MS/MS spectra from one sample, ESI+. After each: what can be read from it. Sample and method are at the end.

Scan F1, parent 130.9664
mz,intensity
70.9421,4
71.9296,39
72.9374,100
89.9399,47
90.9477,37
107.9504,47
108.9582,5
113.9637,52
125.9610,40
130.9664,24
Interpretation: Reads as inorganic or metal-containing ion. RT 2 s.

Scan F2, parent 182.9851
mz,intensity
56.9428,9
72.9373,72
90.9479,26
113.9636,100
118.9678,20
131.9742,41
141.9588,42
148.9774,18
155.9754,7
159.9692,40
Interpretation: Reads as inorganic or metal-containing ion. RT 3 s.

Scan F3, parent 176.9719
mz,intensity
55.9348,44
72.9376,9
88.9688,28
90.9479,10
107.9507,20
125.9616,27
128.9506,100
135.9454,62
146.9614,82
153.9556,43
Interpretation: Reads as inorganic or metal-containing ion. RT 3 s.

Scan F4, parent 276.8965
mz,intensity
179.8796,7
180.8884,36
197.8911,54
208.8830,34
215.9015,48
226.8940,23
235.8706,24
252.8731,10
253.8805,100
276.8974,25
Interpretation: Reads as inorganic or metal-containing ion. RT 3 s.

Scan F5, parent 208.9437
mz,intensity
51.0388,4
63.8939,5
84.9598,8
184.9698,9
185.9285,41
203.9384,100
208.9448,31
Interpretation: Reads as inorganic or metal-containing ion. This scan alone may not settle the call. RT 3 s.

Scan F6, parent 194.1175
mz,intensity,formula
58.0656,18,C3H8N+
107.0492,2,
111.9680,3,
135.0440,65,C8H7O2+ loss of C3H9N
136.0472,2,
188.9240,2,
194.1175,100,precursor
Interpretation: Tentatively (4-carboxyphenyl)methyl-trimethylazanium, C[N+](C)(C)Cc1ccc(C(=O)O)cc1 (C11H16NO2, [M]+). RT 4 s.
Structure candidates for C11H16NO2 [M]+, most likely first: (4-carboxyphenyl)methyl-trimethylazanium, C[N+](C)(C)Cc1ccc(C(=O)O)cc1, p=58%; (3-carboxyphenyl)methyl-trimethylazanium, C[N+](C)(C)Cc1cccc(C(=O)O)c1, p=6%; other, p=36%

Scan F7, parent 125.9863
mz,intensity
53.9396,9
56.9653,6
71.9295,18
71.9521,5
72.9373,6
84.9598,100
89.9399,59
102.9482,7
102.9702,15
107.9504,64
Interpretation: Reads as inorganic or metal-containing ion. RT 4 s.

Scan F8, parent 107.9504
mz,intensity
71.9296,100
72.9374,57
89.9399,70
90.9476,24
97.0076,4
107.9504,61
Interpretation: Reads as inorganic or metal-containing ion. RT 4 s.

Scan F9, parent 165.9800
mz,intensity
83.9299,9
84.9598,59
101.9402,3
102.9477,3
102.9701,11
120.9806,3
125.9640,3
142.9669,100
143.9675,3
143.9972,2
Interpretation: Reads as inorganic or metal-containing ion. RT 5 s.

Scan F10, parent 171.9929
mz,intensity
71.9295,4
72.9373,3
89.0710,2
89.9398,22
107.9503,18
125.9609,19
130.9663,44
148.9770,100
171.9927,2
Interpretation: Reads as inorganic or metal-containing ion. RT 6 s.

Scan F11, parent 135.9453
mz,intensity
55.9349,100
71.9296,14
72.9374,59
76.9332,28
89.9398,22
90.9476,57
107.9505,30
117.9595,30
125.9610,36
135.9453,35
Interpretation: Reads as inorganic or metal-containing ion. RT 6 s.

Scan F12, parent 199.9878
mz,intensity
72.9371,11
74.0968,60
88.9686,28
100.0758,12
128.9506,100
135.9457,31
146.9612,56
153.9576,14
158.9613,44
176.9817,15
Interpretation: Reads as inorganic or metal-containing ion. RT 7 s.

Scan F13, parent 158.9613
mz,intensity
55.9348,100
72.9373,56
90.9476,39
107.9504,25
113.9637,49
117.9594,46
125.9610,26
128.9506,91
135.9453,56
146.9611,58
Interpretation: Reads as inorganic or metal-containing ion. RT 7 s.

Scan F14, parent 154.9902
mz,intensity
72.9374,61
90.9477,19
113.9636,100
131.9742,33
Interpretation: Reads as inorganic or metal-containing ion. RT 8 s.

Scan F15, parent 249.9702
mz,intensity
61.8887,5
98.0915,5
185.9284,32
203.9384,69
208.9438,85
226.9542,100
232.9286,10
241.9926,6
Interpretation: Reads as inorganic or metal-containing ion. RT 8 s.

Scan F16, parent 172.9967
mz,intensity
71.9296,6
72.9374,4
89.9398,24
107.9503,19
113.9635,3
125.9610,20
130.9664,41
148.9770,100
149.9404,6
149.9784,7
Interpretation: Reads as inorganic or metal-containing ion. RT 8 s.

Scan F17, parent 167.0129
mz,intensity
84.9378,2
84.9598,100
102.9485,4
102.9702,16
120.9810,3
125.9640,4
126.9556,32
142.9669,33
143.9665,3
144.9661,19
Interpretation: Reads as inorganic or metal-containing ion. RT 11 s.

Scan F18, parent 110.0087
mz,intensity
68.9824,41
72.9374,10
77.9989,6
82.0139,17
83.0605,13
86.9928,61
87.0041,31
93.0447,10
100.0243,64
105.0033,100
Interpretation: Likely magnesium adduct ion: MgC3H4NO2+. RT 13 s.

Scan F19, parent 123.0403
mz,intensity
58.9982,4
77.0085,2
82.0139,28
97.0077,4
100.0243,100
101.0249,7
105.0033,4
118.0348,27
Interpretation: Likely magnesium adduct ion: MgC4H7N2O+. RT 13 s.

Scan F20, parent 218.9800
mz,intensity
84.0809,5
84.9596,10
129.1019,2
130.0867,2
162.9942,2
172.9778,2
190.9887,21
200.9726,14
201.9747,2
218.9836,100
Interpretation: Formula: undetermined. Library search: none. RT 13 s.

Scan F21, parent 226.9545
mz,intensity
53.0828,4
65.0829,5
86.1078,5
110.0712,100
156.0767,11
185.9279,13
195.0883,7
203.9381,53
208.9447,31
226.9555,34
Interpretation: Reads as inorganic or metal-containing ion. This scan alone may not settle the call. RT 13 s.

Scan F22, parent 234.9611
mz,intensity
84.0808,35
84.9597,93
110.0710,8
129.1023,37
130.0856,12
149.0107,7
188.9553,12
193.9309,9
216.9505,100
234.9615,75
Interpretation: Reads as inorganic or metal-containing ion. This scan alone may not settle the call. RT 14 s.

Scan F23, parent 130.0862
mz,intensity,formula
71.9295,5,
84.0444,49,C4H6NO+ loss of C2H6O
84.0808,100,C5H10N+ loss of CH2O2
85.0283,2,
85.0840,3,
89.9398,6,
102.0218,3,
107.9503,6,
125.9609,5,
130.0862,34,precursor
Interpretation: Tentatively Pipecolic acid, O=C(O)C1CCCCN1 (C6H11NO2, [M+H]+). Class: Carboxylic acids and derivatives. RT 14 s.
Structure candidates for C6H11NO2 [M+H]+, most likely first: Pipecolic acid, O=C(O)C1CCCCN1, p=69%; other, p=31%

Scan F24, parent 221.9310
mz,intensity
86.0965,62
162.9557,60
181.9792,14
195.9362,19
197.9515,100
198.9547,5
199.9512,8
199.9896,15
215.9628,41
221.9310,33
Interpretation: Reads as inorganic or metal-containing ion. RT 14 s.

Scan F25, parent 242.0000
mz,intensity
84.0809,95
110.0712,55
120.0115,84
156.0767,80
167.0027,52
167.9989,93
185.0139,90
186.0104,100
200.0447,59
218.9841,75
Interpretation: Reads as inorganic or metal-containing ion. This scan alone may not settle the call. RT 15 s.

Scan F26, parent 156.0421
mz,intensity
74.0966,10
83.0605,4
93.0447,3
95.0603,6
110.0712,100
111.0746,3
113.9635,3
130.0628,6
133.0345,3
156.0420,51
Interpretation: Reads as inorganic or metal-containing ion. This scan alone may not settle the call. RT 15 s.

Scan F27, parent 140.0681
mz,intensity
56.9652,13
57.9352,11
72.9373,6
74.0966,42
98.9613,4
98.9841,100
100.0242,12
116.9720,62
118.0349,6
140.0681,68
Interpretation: Best ion formula, uncertain: C5H11NNaO2+. Possibly formed in the source. Much of the strong signal is not assigned to this ion. RT 17 s.

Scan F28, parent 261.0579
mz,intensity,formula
81.0338,8,C5H5O+
85.0286,2,C4H5O2+
98.9840,16,
104.1070,5,
109.0284,13,C6H5O2+
197.9518,6,
201.0368,5,C6H10NaO6+ loss of C2H4O2
229.0320,51,C7H10NaO7+ loss of CH4O
243.0476,6,C8H12NaO7+ loss of H2O
261.0579,100,precursor
Interpretation: C8H14NaO8+; most likely C8H14O8 as [M+Na]+. No structure assigned. RT 18 s.
Structure candidates for C8H14O8 [M+Na]+, most likely first: mucic acid dimethyl ester, COC(=O)C(O)C(O)C(O)C(O)C(=O)OC, p=21%; other, p=79%

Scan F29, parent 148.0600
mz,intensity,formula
84.0445,100,C4H6NO+ loss of CH2O2 + H2O
84.0808,31,
89.9398,19,
102.0549,28,C4H8NO2+ loss of CH2O2
107.9503,16,
125.9609,17,
128.9507,8,
130.0498,30,C5H8NO3+ loss of H2O
130.0862,9,
130.9663,26,
Interpretation: Likely glutamic acid, NC(CCC(=O)O)C(=O)O (C5H9NO4, [M+H]+). Class: Carboxylic acids and derivatives. This scan alone may not settle the call. RT 18 s.
Structure candidates for C5H9NO4 [M+H]+, most likely first: glutamic acid, NC(CCC(=O)O)C(=O)O, p=89%; other, p=11%

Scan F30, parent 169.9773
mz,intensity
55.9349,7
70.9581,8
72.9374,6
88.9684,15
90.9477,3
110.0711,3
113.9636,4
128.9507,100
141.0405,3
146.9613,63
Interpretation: Reads as inorganic or metal-containing ion. RT 18 s.

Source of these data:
Organism or sample type: Mus musculus
Acquired on: Q Exactive
Preparation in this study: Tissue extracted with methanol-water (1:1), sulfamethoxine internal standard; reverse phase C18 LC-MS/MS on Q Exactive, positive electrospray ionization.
This injection: method: C18 reverse phase, positive ESI, Q Exactive; extract: methanol-water (1:1); sex: female
Data set: ABX 3D Mouse Plates 17-21
